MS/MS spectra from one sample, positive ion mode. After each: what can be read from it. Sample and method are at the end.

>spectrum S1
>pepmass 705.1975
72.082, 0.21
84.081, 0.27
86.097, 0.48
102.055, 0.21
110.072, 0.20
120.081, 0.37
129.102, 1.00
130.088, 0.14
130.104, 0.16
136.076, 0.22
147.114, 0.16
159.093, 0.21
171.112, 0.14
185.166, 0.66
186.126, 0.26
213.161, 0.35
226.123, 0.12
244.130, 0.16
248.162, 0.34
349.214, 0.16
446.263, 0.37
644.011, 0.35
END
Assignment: Fragments with one fitting formula: 159.093 C10H11N2+, 147.114 C6H15N2O2+, 120.081 C8H10N+, 110.072 C5H8N3+, 102.055 C4H8NO2+, 86.097 C5H12N+, 84.081 C5H10N+. Possible markers: 159.093 (tryptophan immonium), 120.081 (phenylalanine immonium), 110.072 (histidine immonium). Retention 240 s.

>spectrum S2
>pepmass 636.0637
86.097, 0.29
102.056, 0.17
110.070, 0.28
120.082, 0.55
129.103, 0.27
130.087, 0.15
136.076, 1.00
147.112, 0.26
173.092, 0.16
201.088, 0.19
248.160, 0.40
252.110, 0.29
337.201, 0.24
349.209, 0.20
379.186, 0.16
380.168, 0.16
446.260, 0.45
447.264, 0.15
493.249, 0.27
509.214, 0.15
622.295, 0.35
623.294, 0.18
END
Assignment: Fragments with one fitting formula: 136.076 C8H10NO+, 130.087 C6H12NO2+, 129.103 C6H13N2O+, 120.082 C8H10N+, 102.056 C4H8NO2+. Possible markers: 136.076 (tyrosine immonium), 120.082 (phenylalanine immonium). Retention 240 s.

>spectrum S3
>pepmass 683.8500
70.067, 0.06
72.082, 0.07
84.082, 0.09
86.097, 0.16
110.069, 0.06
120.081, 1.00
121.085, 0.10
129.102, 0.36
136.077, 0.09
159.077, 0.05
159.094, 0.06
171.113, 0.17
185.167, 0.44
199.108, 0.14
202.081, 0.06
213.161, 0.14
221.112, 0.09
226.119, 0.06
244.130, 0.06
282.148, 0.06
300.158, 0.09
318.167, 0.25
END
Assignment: Fragments with one fitting formula: 159.077 C6H11N2O3+, 120.081 C8H10N+, 86.097 C5H12N+. Possible markers: 120.081 (phenylalanine immonium), 86.097 (leucine or isoleucine immonium). Retention 245 s.

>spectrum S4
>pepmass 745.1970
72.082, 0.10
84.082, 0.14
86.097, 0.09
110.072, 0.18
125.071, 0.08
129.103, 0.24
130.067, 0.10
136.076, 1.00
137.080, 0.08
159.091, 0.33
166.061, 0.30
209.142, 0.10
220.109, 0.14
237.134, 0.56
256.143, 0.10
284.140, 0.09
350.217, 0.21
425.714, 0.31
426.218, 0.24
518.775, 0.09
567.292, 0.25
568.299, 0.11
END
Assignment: Fragments with one fitting formula: 129.103 C6H13N2O+, 110.072 C5H8N3+, 86.097 C5H12N+. Possible markers: 110.072 (histidine immonium). Retention 256 s.

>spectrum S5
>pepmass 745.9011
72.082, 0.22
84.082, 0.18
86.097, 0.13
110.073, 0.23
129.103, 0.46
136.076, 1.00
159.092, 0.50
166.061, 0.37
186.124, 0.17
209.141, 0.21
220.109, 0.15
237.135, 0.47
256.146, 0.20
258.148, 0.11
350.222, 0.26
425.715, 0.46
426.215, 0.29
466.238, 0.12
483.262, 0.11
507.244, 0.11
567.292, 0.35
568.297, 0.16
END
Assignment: Fragments with one fitting formula: 159.092 C10H11N2+, 136.076 C8H10NO+, 129.103 C6H13N2O+, 86.097 C5H12N+. Possible markers: 159.092 (tryptophan immonium), 136.076 (tyrosine immonium). Retention 257 s.

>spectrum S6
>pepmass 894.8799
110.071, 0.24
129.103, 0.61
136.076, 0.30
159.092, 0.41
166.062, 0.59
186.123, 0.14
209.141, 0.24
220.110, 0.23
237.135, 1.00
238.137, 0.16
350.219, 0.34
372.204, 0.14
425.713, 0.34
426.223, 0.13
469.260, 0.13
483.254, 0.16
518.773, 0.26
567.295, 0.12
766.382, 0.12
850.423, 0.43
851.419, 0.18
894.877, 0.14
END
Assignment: Fragments with one fitting formula: 159.092 C10H11N2+, 136.076 C8H10NO+, 129.103 C6H13N2O+. Possible markers: 159.092 (tryptophan immonium), 136.076 (tyrosine immonium). Retention 257 s.

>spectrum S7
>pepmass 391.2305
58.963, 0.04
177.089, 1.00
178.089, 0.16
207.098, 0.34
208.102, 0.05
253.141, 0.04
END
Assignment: [M+H]+ of C15H30N6O6, probably Hexa(methoxymethyl)melamine, COCN(COC)c1nc(N(COC)COC)nc(N(COC)COC)n1. Estimated probability 0.90. Retention 266 s.
Peaks: 177.089 = C7H9N6+; 207.098 = C7H15N2O5+; 253.141 = C9H21N2O6+
Structure candidates for C15H30N6O6 [M+H]+, most likely first: Hexa(methoxymethyl)melamine, COCN(COC)c1nc(N(COC)COC)nc(N(COC)COC)n1 90%; none of these 10%

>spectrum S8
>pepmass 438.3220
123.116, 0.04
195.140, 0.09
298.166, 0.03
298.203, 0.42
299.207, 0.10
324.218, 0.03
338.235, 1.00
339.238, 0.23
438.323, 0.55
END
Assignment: Ranked ion formulas (unconfirmed): C25H44NO5+ 0.61. Assuming C25H44NO5+: main product ions: 338.235 C19H32NO4+, 298.203 C16H28NO4+. Retention 273 s.

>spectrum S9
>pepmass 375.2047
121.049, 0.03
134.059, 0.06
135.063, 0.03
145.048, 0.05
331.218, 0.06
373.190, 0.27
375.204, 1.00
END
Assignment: Composition C22H28N2NaO2+; not identified further. This ion alone may not settle the call. Retention 282 s.

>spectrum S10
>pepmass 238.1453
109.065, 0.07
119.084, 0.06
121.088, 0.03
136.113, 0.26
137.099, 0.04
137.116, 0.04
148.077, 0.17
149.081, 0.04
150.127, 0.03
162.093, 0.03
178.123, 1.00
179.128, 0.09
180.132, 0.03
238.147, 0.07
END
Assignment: C13H20NO3+; most likely C13H19NO3 as [M+H]+. No structure assigned. Estimated probability 0.85. Retention 291 s.
Peaks: 109.065 = C7H9O+; 136.113 = C9H14N+; 148.077 = C9H10NO+; 178.123 = C11H16NO+; 238.147 = precursor

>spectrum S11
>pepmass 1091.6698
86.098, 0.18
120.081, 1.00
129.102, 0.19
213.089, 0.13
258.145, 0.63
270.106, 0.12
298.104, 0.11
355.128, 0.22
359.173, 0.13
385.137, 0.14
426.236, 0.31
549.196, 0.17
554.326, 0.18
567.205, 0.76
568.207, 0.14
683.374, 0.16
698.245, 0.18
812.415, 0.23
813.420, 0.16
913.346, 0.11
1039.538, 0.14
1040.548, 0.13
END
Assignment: Fragments with one fitting formula: 120.081 C8H10N+. Possible markers: 120.081 (phenylalanine immonium). Retention 300 s.

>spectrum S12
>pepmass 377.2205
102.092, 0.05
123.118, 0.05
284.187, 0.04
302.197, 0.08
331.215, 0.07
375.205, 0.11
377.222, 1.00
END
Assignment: Best ion formula, uncertain: C22H30N2NaO2+. This scan alone may not settle the call. Estimated probability 0.69. Retention 301 s.
Peaks: 102.092 = C5H12NO+; 284.187 = C16H25N2NaO+•; 302.197 = C16H27N2NaO2+•; 331.215 = C21H28N2Na+; 377.222 = precursor

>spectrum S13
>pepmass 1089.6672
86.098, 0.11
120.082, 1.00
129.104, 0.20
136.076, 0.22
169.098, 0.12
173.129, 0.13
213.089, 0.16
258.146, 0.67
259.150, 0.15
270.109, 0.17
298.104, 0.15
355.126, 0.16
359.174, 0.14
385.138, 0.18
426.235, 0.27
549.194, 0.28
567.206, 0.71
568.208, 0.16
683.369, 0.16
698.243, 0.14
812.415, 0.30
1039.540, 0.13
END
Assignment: Fragments with one fitting formula: 173.129 C8H17N2O2+, 169.098 C8H13N2O2+, 120.082 C8H10N+. Possible markers: 120.082 (phenylalanine immonium). Retention 302 s.

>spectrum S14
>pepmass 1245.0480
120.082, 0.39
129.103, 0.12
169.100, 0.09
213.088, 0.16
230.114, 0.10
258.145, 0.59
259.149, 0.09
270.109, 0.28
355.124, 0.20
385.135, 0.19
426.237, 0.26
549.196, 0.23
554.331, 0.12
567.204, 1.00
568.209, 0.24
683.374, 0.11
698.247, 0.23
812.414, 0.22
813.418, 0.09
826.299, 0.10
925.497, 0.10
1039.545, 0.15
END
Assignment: Fragments with one fitting formula: 129.103 C6H13N2O+, 120.082 C8H10N+. Possible markers: 120.082 (phenylalanine immonium). Retention 302 s.

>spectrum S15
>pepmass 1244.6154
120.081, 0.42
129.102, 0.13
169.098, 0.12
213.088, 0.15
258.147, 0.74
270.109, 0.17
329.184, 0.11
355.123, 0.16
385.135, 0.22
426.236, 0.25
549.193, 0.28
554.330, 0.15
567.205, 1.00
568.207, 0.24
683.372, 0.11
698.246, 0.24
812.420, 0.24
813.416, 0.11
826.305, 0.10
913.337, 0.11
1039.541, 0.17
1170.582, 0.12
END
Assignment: Fragments with one fitting formula: 169.098 C8H13N2O2+, 129.102 C6H13N2O+, 120.081 C8H10N+. Possible markers: 120.081 (phenylalanine immonium). Retention 303 s.

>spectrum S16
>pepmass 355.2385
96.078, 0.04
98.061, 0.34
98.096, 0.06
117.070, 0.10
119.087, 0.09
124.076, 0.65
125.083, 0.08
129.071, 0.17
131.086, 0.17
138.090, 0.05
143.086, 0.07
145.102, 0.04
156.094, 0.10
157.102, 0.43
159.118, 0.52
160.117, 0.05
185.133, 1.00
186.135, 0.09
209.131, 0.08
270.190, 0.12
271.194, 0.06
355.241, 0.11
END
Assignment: Best ion formula, uncertain: C22H31N2O2+. Estimated probability 0.77. Retention 308 s.
Peaks: 98.061 = C5H8NO+; 98.096 = C6H12N+; 117.070 = C9H9+; 119.087 = C9H11+; 124.076 = C7H10NO+; 129.071 = C10H9+; 131.086 = C10H11+; 143.086 = C11H11+; 145.102 = C11H13+; 157.102 = C12H13+; 159.118 = C12H15+; 185.133 = C14H17+; 355.241 = precursor

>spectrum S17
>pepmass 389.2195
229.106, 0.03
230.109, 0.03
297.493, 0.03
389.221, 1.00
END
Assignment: Best ion formula, uncertain: C23H30N2NaO2+. This scan alone may not settle the call. Retention 322 s.

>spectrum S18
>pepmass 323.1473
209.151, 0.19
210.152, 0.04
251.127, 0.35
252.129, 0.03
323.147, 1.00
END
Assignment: Best ion formula, uncertain: C15H24NaO6+. This scan alone may not settle the call. Estimated probability 0.87. Retention 330 s.
Peaks: 251.127 = C12H20NaO4+; 323.147 = precursor

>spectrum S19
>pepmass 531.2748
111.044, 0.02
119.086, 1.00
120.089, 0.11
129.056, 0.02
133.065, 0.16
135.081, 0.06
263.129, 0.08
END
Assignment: Fragments with one fitting formula: 135.081 C9H11O+, 119.086 C9H11+. Retention 344 s.

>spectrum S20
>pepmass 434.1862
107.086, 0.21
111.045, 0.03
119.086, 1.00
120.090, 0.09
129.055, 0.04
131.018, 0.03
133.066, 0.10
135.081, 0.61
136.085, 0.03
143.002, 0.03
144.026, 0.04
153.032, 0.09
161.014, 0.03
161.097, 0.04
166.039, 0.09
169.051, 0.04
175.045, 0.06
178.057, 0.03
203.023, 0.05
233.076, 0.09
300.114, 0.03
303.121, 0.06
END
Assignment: Fragments with one fitting formula: 135.081 C9H11O+, 119.086 C9H11+, 107.086 C8H11+. Retention 345 s.

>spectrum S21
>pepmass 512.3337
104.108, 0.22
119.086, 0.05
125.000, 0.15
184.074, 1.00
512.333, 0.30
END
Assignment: A weak lead: LPC 16:0;O, C24H50NO8P, [M+H]+. Estimated probability 0.84. Retention 357 s.
Peaks: 104.108 = C5H14NO+; 119.086 = C9H11+; 125.000 = C2H6O4P+; 184.074 = C5H15NO4P+; 512.333 = precursor

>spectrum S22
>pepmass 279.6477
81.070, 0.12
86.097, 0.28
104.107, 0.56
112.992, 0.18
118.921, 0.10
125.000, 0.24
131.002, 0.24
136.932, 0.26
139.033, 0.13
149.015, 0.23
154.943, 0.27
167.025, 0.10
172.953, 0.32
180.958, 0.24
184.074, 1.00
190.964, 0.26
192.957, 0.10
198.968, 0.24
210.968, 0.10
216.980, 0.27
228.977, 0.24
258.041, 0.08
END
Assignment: Unassigned. Retention 374 s.

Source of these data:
Organism or sample type: Mus musculus
Mass spectrometer: impact
Preparation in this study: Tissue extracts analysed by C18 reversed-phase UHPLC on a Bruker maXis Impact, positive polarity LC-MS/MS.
Method: C18 RP-UHPLC positive maXis Impact
Material: cervix
